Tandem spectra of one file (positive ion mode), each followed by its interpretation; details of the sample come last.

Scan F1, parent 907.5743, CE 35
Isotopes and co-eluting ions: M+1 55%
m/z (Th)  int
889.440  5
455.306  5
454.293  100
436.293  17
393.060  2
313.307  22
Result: A weak lead: LPE 16:0, C21H44NO7P, [2M+H]+. This ion alone may not settle the call. tR 5034 s.
Annotated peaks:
- 436.293 C24H40N2O5+•
- 454.293 C21H45NO7P+

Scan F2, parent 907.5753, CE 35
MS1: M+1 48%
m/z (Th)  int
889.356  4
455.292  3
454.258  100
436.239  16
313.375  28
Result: A weak lead: LPE 16:0, C21H44NO7P, [2M+H]+. This ion alone may not settle the call. tR 5032 s.

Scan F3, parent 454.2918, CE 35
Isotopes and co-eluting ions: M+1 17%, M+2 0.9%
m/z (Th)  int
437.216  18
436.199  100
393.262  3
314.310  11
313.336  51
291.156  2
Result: Ion formula probably C21H45NO7P+. This scan alone may not settle the call. Some main peaks are unassigned, so the spectrum may be mixed. tR 5031 s.

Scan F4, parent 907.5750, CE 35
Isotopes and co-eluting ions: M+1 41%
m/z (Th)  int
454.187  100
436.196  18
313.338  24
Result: Ion formula probably C42H89N2O14P2+. This ion alone may not settle the call. tR 5025 s.

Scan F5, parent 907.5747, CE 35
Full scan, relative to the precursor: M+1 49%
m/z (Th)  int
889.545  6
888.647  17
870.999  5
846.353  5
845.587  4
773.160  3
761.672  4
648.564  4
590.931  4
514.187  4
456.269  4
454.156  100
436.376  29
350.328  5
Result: Ion formula probably C42H89N2O14P2+. This ion alone may not settle the call. tR 5035 s.

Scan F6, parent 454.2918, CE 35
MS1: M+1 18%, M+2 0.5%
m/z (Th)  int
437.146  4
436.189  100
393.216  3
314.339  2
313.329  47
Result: Ion formula probably C21H45NO7P+. This scan alone may not settle the call. Some main peaks are unassigned, so the spectrum may be mixed. tR 5033 s.

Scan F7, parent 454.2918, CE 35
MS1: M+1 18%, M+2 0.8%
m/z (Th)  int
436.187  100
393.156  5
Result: Ion formula probably C21H45NO7P+. This scan alone may not settle the call. Some main peaks are unassigned, so the spectrum may be mixed. tR 5036 s.

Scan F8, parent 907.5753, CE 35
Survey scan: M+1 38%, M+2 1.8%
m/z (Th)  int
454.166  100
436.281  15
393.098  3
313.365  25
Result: Ion formula probably C42H89N2O14P2+. This ion alone may not settle the call. tR 5029 s.

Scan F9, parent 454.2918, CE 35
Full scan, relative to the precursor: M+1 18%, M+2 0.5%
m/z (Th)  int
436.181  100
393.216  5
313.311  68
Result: Ion formula probably C21H45NO7P+. This scan alone may not settle the call. Some main peaks are unassigned, so the spectrum may be mixed. tR 5033 s.

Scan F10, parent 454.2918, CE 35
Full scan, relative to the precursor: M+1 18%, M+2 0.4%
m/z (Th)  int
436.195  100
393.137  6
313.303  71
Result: Ion formula probably C21H45NO7P+. This scan alone may not settle the call. Some main peaks are unassigned, so the spectrum may be mixed. tR 5029 s.

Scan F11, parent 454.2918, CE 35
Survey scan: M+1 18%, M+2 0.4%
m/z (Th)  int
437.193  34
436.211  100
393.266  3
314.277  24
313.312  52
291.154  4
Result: Ion formula probably C21H45NO7P+. This scan alone may not settle the call. Some main peaks are unassigned, so the spectrum may be mixed. tR 5030 s.

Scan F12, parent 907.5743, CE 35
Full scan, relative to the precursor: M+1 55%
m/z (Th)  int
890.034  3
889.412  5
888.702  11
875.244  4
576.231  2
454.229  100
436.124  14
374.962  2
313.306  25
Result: A weak lead: LPE 16:0, C21H44NO7P, [2M+H]+. This ion alone may not settle the call. tR 5033 s.

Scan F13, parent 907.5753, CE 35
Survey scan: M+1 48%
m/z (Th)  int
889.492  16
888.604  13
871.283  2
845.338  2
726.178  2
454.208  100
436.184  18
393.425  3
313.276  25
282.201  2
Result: A weak lead: LPE 16:0, C21H44NO7P, [2M+H]+. This ion alone may not settle the call. tR 5032 s.
Annotated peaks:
- 454.208 C22H32NO9+

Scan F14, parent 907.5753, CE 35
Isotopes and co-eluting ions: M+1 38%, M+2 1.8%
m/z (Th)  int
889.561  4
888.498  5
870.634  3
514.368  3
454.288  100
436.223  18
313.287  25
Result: A weak lead: LPE 16:0, C21H44NO7P, [2M+H]+. This ion alone may not settle the call. tR 5028 s.

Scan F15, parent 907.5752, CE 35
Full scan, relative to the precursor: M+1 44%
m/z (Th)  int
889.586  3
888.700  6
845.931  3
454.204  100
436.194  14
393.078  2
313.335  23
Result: Ion formula probably C42H89N2O14P2+. This ion alone may not settle the call. tR 5027 s.

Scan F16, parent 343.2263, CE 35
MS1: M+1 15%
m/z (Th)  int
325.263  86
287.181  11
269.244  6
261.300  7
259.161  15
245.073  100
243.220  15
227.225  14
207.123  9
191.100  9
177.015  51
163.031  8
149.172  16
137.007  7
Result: Ion formula probably C22H31O3+. This scan alone may not settle the call. Some main peaks are unassigned, so the spectrum may be mixed. tR 5039 s.

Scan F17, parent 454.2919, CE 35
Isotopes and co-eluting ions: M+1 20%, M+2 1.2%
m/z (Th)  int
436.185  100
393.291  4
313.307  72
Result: Ion formula probably C21H45NO7P+. This scan alone may not settle the call. Some main peaks are unassigned, so the spectrum may be mixed. tR 5038 s.

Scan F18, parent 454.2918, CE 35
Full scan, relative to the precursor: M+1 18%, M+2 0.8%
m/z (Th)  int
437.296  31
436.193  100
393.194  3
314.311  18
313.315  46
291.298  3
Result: Ion formula probably C21H45NO7P+. This scan alone may not settle the call. Some main peaks are unassigned, so the spectrum may be mixed. tR 5028 s.

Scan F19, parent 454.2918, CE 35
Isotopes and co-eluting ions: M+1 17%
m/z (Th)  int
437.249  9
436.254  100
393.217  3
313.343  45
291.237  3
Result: Ion formula probably C21H45NO7P+. This scan alone may not settle the call. Some main peaks are unassigned, so the spectrum may be mixed. tR 5024 s.

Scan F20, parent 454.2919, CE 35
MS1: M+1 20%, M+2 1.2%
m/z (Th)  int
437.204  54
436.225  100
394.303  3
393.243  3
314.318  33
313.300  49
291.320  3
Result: Ion formula probably C21H45NO7P+. Some main peaks are unassigned, so the spectrum may be mixed. tR 5038 s.

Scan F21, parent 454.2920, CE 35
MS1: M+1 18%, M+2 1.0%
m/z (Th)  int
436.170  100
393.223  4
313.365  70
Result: Ion formula probably C21H45NO7P+. Some main peaks are unassigned, so the spectrum may be mixed. tR 5040 s.

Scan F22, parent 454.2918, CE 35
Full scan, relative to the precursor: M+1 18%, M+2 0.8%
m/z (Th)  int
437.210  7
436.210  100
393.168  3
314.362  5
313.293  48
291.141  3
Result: Ion formula probably C21H45NO7P+. This scan alone may not settle the call. Some main peaks are unassigned, so the spectrum may be mixed. tR 5036 s.

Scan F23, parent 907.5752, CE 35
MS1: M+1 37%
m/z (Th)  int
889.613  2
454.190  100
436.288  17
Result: A weak lead: LPE 16:0, C21H44NO7P, [2M+H]+. This ion alone may not settle the call. tR 5030 s.
Annotated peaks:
- 454.190 C22H34NO5P2+

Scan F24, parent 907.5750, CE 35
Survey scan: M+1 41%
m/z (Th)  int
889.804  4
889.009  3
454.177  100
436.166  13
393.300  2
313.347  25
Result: A weak lead: LPE 16:0, C21H44NO7P, [2M+H]+. This ion alone may not settle the call. tR 5025 s.
Annotated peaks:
- 313.347 C21H45O+

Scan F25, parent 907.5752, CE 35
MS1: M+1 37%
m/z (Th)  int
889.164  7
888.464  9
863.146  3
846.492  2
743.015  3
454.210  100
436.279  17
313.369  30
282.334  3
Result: Ion formula probably C42H89N2O14P2+. This ion alone may not settle the call. tR 5030 s.

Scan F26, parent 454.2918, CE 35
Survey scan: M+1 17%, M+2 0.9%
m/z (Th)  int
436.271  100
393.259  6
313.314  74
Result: Ion formula probably C21H45NO7P+. This scan alone may not settle the call. Some main peaks are unassigned, so the spectrum may be mixed. tR 5031 s.

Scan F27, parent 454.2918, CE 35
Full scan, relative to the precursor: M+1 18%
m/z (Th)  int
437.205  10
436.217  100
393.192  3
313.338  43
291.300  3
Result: Ion formula probably C21H45NO7P+. Some main peaks are unassigned, so the spectrum may be mixed. tR 5035 s.

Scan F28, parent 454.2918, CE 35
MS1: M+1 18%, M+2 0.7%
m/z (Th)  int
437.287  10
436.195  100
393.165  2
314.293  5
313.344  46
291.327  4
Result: Ion formula probably C21H45NO7P+. This scan alone may not settle the call. Some main peaks are unassigned, so the spectrum may be mixed. tR 5026 s.

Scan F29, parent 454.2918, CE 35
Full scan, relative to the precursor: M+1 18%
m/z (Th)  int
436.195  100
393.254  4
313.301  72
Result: Ion formula probably C21H45NO7P+. Some main peaks are unassigned, so the spectrum may be mixed. tR 5035 s.

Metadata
Listed for the study as a whole: Petroselinum crispum, blank sample
Acquired on: LTQ-FT (Thermo Fisher Scientific)
Sample: tissue: shoot; organism: Petroselinum crispum; treatment: cultivation shelf grown, 34S labeled; cultivar: Paramount
Project: LC-MS analysis of parsley
